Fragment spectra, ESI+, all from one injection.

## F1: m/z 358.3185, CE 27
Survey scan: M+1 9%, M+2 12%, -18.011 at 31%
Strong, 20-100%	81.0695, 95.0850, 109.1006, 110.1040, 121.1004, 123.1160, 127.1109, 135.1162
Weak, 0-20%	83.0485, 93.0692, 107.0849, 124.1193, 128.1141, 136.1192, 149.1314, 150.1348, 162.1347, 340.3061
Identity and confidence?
Composition C25H41O+; not identified further. The selected precursor is its M+1 isotope peak. It comes off at 7.5 min.

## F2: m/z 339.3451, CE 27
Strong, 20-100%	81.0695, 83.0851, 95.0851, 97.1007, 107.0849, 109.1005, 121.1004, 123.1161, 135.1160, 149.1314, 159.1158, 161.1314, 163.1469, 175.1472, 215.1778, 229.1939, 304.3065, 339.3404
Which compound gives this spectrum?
Tentatively the lipid FA 22:1 amide (C22H43NO, [M+H]+). The selected precursor is its M+1 isotope peak. The spectrum may be mixed. It comes off at 7.5 min.

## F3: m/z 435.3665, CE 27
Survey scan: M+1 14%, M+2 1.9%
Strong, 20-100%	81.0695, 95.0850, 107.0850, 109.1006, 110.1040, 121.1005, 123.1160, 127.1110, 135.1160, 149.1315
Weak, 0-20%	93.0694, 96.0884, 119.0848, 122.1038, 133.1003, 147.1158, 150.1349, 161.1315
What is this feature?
Ion C27H48NO3+, likely [M+NH4]+ of C27H44O3; structure open. The selected precursor is its M+1 isotope peak. It comes off at 7.5 min.

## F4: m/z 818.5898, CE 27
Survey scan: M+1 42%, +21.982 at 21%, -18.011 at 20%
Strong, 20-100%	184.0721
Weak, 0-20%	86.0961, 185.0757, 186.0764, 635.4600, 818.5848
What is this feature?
Probably PC 36:2;O2, C44H84NO10P, as [M+H]+. It comes off at 7.5 min.
Peak formulas, by exact mass: m/z 184.0721 C5H15NO4P+; m/z 635.4600 C34H68O8P+; m/z 818.5848 C44H85NO10P+ precursor

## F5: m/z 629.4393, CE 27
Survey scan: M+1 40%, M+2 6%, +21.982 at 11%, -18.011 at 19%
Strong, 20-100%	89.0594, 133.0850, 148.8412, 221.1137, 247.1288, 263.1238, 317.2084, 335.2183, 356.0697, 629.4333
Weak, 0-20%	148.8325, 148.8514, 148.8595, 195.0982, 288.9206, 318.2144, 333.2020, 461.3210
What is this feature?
Fragments with one fitting formula: 133.0850 C6H13O3+, 89.0594 C4H9O2+. Possible markers: 133.0850 (polyethylene glycol unit), 89.0594 (polyethylene glycol unit). No confident formula. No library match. It comes off at 7.5 min.

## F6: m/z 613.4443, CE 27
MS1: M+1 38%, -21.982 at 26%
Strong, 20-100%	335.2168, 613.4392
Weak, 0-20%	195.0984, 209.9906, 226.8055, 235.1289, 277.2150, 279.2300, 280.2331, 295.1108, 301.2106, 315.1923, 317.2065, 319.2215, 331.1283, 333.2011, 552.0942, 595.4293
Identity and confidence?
Ion formula probably C36H62NaO6+. It comes off at 7.5 min.
Peak formulas, by exact mass: m/z 279.2300 C18H31O2+; m/z 317.2065 C18H30NaO3+; m/z 333.2011 C18H30NaO4+; m/z 335.2168 C18H32NaO4+; m/z 595.4293 C36H60NaO5+; m/z 613.4392 C36H62NaO6+ precursor

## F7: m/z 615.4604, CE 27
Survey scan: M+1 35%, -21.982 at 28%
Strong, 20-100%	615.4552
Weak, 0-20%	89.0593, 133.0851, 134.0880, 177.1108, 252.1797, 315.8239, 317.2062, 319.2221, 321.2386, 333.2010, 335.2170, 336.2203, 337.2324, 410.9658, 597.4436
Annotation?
Ion formula probably C36H64NaO6+. It comes off at 7.5 min.
Peak formulas, by exact mass: m/z 317.2062 C18H30NaO3+; m/z 319.2221 C18H32NaO3+; m/z 321.2386 C18H34NaO3+; m/z 333.2010 C18H30NaO4+; m/z 335.2170 C18H32NaO4+; m/z 337.2324 C18H34NaO4+; m/z 615.4552 C36H64NaO6+ precursor

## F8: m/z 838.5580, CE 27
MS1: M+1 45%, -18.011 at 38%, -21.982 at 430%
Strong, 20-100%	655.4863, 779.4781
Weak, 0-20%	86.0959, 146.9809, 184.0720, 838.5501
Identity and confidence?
Probably PC 36:3;O2, C44H82NO10P, as [M+Na]+. Another ion of the same compound would help confirm this. It comes off at 7.5 min.
Peak formulas, by exact mass: m/z 86.0959 C5H12N+; m/z 779.4781 C41H73NaO10P+; m/z 838.5501 C44H82NNaO10P+ precursor

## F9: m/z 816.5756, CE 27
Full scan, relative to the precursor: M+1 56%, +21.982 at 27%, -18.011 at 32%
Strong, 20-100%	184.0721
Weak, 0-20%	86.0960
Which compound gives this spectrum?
Ion formula probably C44H83NO10P+. Class: Glycerophospholipids. It comes off at 7.5 min.
Peak formulas, by exact mass: m/z 184.0721 C5H15NO4P+

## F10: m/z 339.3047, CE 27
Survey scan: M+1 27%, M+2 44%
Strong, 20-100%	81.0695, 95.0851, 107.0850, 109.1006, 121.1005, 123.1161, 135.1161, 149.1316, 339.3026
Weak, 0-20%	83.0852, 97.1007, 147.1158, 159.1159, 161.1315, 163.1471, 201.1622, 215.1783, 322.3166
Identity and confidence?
Ion formula probably C25H39+. It comes off at 7.5 min.
Peak formulas, by exact mass: m/z 81.0695 C6H9+; m/z 83.0852 C6H11+; m/z 95.0851 C7H11+; m/z 97.1007 C7H13+; m/z 107.0850 C8H11+; m/z 109.1006 C8H13+; m/z 121.1005 C9H13+; m/z 123.1161 C9H15+; m/z 135.1161 C10H15+; m/z 147.1158 C11H15+; m/z 149.1316 C11H17+; m/z 159.1159 C12H15+; m/z 161.1315 C12H17+; m/z 163.1471 C12H19+; m/z 201.1622 C15H21+; m/z 215.1783 C16H23+; m/z 339.3026 C25H39+ precursor
Possible structures for C25H42O2 [M+H-2H2O]+ (probability): 0.11 CC(=CCCC(C)C1CCC2(C)CC3(O)C(C)CCC3C(C)=CCC12)CO; 0.04 CC(=CCCC(C)C1(O)CCC(C)=CCC=C(C)CCC=C(C)CC1)CO; 0.85 something else

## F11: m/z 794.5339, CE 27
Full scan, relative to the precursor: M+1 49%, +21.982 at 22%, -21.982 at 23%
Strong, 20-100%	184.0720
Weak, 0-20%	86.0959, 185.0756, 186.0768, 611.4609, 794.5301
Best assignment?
Probably PC 36:6;O, C44H76NO9P, as [M+H]+. It comes off at 7.5 min.
Peak formulas, by exact mass: m/z 184.0720 C5H15NO4P+; m/z 794.5301 C44H77NO9P+ precursor

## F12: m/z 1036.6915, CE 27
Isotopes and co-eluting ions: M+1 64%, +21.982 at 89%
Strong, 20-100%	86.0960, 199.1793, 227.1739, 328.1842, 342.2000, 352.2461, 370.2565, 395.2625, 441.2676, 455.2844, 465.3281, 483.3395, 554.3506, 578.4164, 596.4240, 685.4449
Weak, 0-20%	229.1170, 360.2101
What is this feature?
Ion C53H94N7O13+, likely [M+H]+ of C53H93N7O13; structure open. It comes off at 7.5 min.
Peak formulas, by exact mass: m/z 86.0960 C5H12N+; m/z 199.1793 C11H23N2O+; m/z 227.1739 C12H23N2O2+; m/z 229.1170 C10H17N2O4+; m/z 328.1842 C15H26N3O5+; m/z 342.2000 C16H28N3O5+; m/z 352.2461 C20H34NO4+; m/z 360.2101 C16H30N3O6+; m/z 370.2565 C20H36NO5+; m/z 455.2844 C22H39N4O6+; m/z 483.3395 C26H47N2O6+
Possible structures for C53H93N7O13 [M+H]+ (probability): 0.11 Surfactin C, CC(C)CCCCCCCCCC1CC(O)=NC(CCC(=O)O)C(O)=NC(CC(C)C)C(O)=NC(CC(C)C)C(O)=NC(C(C)C)C(O)=NC(CC(=O)O)C(O)=NC(CC(C)C)C(O)=NC(CC(C)C)C(=O)O1; 0.11 CCCCCCCCCCCCC1CC(=O)NC(CCC(=O)O)C(=O)NC(CC(C)C)C(=O)NC(CC(C)C)C(=O)NC(C(C)C)C(=O)NC(CC(=O)O)C(=O)NC(CC(C)C)C(=O)NC(CC(C)C)C(=O)O1; 0.06 CCC(C)CCCCCCCCC1CC(O)=NC(CCC(=O)O)C(O)=NC(CC(C)C)C(O)=NC(CC(C)C)C(O)=NC(C(C)C)C(O)=NC(CC(=O)O)C(O)=NC(CC(C)C)C(O)=NC(CC(C)C)C(=O)O1; 0.04 CC(C)CCCCCCCCCCC1OC(=O)C(CC(C)C)NC(=O)C(CC(C)C)NC(=O)C(CC(=O)O)NC(=O)C(C(C)C)NC(=O)C(CC(C)C)NC(=O)C(CC(C)C)NC(=O)C(CCC(=O)O)NC1=O; 0.68 something else

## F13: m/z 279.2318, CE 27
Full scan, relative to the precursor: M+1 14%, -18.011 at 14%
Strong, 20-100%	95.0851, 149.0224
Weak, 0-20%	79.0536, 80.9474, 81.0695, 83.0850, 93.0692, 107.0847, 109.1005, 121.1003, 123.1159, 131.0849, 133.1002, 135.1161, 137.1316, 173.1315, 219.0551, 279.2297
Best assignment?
Composition C18H31O2+; not identified further. Some main peaks are unassigned, so the spectrum may be mixed. It comes off at 7.5 min.

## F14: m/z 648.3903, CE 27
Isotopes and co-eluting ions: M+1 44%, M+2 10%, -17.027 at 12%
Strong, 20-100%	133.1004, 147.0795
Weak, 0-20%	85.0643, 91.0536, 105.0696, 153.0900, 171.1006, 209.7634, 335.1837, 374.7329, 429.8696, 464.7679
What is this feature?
Ion formula probably C39H54NO7+. It comes off at 7.5 min.
Peak formulas, by exact mass: m/z 133.1004 C10H13+; m/z 147.0795 C10H11O+; m/z 153.0900 C9H13O2+; m/z 171.1006 C9H15O3+; m/z 335.1837 C19H27O5+

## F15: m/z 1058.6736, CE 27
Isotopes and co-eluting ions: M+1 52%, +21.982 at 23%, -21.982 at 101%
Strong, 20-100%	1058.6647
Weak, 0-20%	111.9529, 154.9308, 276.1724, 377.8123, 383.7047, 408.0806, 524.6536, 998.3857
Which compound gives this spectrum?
[M+Na]+ of C53H93N7O13; a weak lead is Surfactin C, CC(C)CCCCCCCCCC1CC(O)=NC(CCC(=O)O)C(O)=NC(CC(C)C)C(O)=NC(CC(C)C)C(O)=NC(C(C)C)C(O)=NC(CC(=O)O)C(O)=NC(CC(C)C)C(O)=NC(CC(C)C)C(=O)O1 or something close to it. It comes off at 7.5 min.

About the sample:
Organism or sample type: Helicoverpa armigera
Acquired on: Thermo Fusion Tribrid Orbitrap
Sample: material: whole larvae; treatment: artificial diet with rCanPI-7 protease inhibitor; time: early response (0.5-6 h); method: positive mode; medium: artificial diet; sample source: Early
Dataset: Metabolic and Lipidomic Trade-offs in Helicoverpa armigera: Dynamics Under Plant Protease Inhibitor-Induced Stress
